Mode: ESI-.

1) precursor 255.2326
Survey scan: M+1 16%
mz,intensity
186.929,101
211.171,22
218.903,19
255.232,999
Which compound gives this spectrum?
Likely inorganic or metal-containing ion. A better scan would help confirm this. (p = 0.78). Elutes at 829 s. Collision energy 25.

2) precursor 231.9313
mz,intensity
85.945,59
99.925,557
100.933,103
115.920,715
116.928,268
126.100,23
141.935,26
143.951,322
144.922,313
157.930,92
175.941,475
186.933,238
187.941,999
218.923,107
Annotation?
Likely inorganic or metal-containing ion. (p = 0.80). Elutes at 835 s. Collision energy 25.

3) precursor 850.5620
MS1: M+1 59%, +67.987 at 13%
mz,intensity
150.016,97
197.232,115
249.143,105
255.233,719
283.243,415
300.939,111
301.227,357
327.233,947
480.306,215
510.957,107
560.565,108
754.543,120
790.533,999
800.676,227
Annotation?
The ion is C47H81NO10P-. Class: Glycerophospholipids. A better scan would help confirm this. (p = 0.97). Elutes at 828 s. Collision energy 25.
Annotated peaks: 255.233 C16H31O2- | 283.243 C21H31- | 327.233 C22H31O2-

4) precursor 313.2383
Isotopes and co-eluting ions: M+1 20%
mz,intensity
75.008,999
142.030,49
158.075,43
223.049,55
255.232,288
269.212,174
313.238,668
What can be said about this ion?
Likely formula C18H34O4 ([M-H]-, ion C18H33O4-). Elutes at 825 s. Collision energy 25.

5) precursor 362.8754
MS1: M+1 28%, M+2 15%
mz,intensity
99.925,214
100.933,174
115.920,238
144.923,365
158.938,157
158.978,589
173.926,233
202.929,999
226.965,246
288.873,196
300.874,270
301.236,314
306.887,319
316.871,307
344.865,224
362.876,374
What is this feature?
Likely inorganic or metal-containing ion. (p = 0.80). Elutes at 829 s. Collision energy 25.

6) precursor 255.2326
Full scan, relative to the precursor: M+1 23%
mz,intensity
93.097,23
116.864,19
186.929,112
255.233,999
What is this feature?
Likely inorganic or metal-containing ion. A better scan would help confirm this. (p = 0.78). Elutes at 837 s. Collision energy 25.

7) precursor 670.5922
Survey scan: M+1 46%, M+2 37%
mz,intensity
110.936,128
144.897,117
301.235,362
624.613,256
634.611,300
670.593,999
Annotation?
Likely inorganic or metal-containing ion. (p = 0.65). Elutes at 830 s. Collision energy 25.

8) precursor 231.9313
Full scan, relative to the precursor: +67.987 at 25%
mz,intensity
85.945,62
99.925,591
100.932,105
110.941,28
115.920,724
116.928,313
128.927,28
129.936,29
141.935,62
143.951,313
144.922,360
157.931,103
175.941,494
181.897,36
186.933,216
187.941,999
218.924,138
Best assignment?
Likely inorganic or metal-containing ion. (p = 0.80). Elutes at 820 s. Collision energy 25.

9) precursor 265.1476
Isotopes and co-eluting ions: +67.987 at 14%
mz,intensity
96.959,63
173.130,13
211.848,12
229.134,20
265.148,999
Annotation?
Ion formula probably C12H25O4S-. A better scan would help confirm this. Elutes at 835 s. Collision energy 25.

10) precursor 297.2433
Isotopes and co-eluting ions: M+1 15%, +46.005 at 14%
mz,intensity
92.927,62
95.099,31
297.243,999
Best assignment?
Ion formula probably C18H33O3-. A better scan would help confirm this. Elutes at 829 s. Collision energy 25.

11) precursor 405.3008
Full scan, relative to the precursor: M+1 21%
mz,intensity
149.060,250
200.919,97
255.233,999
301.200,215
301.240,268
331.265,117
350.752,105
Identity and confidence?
Formula candidates: C25H41O4-, score 0.68. Top candidate: [M-H]- of C25H42O4. Under C25H41O4-: fragment formulas: 331.265 C22H35O2-, 255.233 C16H31O2-, 149.060 C9H9O2-. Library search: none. Elutes at 822 s. Collision energy 25.

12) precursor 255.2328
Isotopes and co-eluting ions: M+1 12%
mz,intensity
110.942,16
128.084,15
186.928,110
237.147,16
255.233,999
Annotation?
Likely inorganic or metal-containing ion. A better scan would help confirm this. (p = 0.78). Elutes at 822 s. Collision energy 25.

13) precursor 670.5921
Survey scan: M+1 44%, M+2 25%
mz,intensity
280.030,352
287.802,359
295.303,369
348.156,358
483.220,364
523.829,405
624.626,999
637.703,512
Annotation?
Ion formula probably C41H81ClNO3-. Another ion of the same compound would help confirm this. Much of the strong signal is not assigned to this ion. Elutes at 819 s. Collision energy 25.

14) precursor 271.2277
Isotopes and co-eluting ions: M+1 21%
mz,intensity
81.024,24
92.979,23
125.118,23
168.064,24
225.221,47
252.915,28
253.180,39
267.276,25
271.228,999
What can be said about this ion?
The ion is C16H31O3-. A better scan would help confirm this. Elutes at 826 s. Collision energy 25.

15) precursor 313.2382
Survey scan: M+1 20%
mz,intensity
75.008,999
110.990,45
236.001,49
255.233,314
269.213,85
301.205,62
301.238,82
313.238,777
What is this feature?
Likely formula C18H34O4 ([M-H]-, ion C18H33O4-). Elutes at 836 s. Collision energy 25.

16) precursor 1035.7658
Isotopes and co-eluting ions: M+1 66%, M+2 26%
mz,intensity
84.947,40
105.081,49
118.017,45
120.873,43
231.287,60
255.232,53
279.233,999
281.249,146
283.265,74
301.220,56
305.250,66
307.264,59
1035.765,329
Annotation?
Likely formula C60H109O11P ([M-H]-, ion C60H108O11P-). (p = 0.77). Elutes at 831 s. Collision energy 25.
Chance of each structure for C60H109O11P [M-H]-: CCCCCC=CCC=CCCCCCCCC(=O)OC(CO)COP(=O)(O)OCC(COC(=O)CCCCCCCCCCCCCCCCC)OC(=O)CCCCCCCC=CCC=CCCCCC 30% | CCCCCC=CCC=CCCCCCCCCCC(=O)OC(COC(=O)CCCCCCCC=CCC=CCCCCC)COP(=O)(O)OCC(CO)OC(=O)CCCCCCCCCCCCCCC 11% | CCCCCC=CCC=CCCCCCCCCCC(=O)OC(COC(=O)CCCCCCCCCCCCCCC)COP(=O)(O)OCC(CO)OC(=O)CCCCCCCC=CCC=CCCCCC 9% | not listed 50%
Annotated peaks: 255.232 C16H31O2- | 279.233 C18H31O2- | 281.249 C18H33O2- | 307.264 C20H35O2- | 1035.765 C60H108O11P- (precursor)

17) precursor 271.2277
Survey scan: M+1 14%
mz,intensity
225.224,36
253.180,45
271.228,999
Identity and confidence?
The ion is C16H31O3-. A better scan would help confirm this. Elutes at 837 s. Collision energy 25.

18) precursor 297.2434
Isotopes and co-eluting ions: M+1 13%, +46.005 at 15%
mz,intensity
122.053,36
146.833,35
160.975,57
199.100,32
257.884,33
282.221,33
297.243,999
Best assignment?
Ion formula probably C18H33O3-. A better scan would help confirm this. Elutes at 821 s. Collision energy 25.

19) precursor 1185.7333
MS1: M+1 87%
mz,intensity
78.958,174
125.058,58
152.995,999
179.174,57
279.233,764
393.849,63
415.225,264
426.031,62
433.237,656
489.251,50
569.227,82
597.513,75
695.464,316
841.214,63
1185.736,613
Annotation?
Likely formula C63H112O16P2 ([M-H]-, ion C63H111O16P2-). Class: Glycerophospholipids. (p = 0.74). Elutes at 835 s. Collision energy 25.
Chance of each structure for C63H112O16P2 [M-H]-: CCCCCC=CCC=CCCCCCCCC(=O)OCC(O)COP(=O)(O)OCC(O)COP(=O)(O)OCC(COC(=O)CCCCCCCC=CCC=CCCCCC)OC(=O)CCCCCCCC=CCC=CCCCCC 43% | 1,2,2'-trilinoleoyl-,1'-monolysocardiolipin, CCCCCC=CCC=CCCCCCCCC(=O)OCC(COP(=O)(O)OCC(O)COP(=O)(O)OCC(CO)OC(=O)CCCCCCCC=CCC=CCCCCC)OC(=O)CCCCCCCC=CCC=CCCCCC 15% | not listed 42%
Annotated peaks: 152.995 C3H6O5P- | 279.233 C18H31O2- | 415.225 C21H36O6P- | 433.237 C21H38O7P- | 1185.736 C63H111O16P2- (precursor)

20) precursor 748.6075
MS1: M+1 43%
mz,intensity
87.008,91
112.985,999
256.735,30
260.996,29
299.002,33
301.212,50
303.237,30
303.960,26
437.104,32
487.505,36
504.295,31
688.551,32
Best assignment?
The ion is C43H83NNaO7-. Another ion of the same compound would help confirm this. Elutes at 825 s. Collision energy 25.

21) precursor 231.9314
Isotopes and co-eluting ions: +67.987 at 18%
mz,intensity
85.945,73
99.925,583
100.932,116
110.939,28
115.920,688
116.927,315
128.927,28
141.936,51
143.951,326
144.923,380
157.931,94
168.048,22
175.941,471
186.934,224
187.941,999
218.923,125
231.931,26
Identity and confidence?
Likely inorganic or metal-containing ion. (p = 0.80). Elutes at 827 s. Collision energy 25.

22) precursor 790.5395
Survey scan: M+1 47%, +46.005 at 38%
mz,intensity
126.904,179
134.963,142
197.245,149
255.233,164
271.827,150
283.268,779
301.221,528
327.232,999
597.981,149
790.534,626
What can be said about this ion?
The ion is C45H77NO8P-. A better scan would help confirm this. Much of the strong signal is not assigned to this ion. Elutes at 828 s. Collision energy 25.

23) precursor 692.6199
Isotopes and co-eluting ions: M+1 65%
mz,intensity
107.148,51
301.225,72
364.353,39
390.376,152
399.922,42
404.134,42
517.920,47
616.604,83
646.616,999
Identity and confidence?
The ion is C43H82NO5-. Elutes at 835 s. Collision energy 25.

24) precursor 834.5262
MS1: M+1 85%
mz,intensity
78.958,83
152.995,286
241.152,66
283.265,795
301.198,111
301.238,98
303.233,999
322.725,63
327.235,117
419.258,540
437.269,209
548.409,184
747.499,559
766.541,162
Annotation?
Ion formula probably C46H77NO10P-. A better scan would help confirm this. (p = 0.54). Elutes at 832 s. Collision energy 25.
Annotated peaks: 78.958 O3P- | 152.995 C3H6O5P- | 283.265 C18H35O2- | 301.238 C17H33O4- | 303.233 C20H31O2- | 419.258 C28H35O3- | 437.269 C28H37O4-

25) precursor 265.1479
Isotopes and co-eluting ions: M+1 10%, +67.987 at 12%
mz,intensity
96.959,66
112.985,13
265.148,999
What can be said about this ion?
The ion is C12H25O4S-. A better scan would help confirm this. Elutes at 829 s. Collision energy 25.

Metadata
Source: Mus musculus
MS platform: Thermo Q Exactive Plus Orbitrap
This injection: treatment: 24 h fasting then N-acetylcysteine; method: negative mode, reversed phase C18; genotype: wild type; material: liver; time: 3 h NAC; chromatography: Reversed phase; ACQUITY UPLC CSH C18 (100 x 2.1mm,1.7um)
Title: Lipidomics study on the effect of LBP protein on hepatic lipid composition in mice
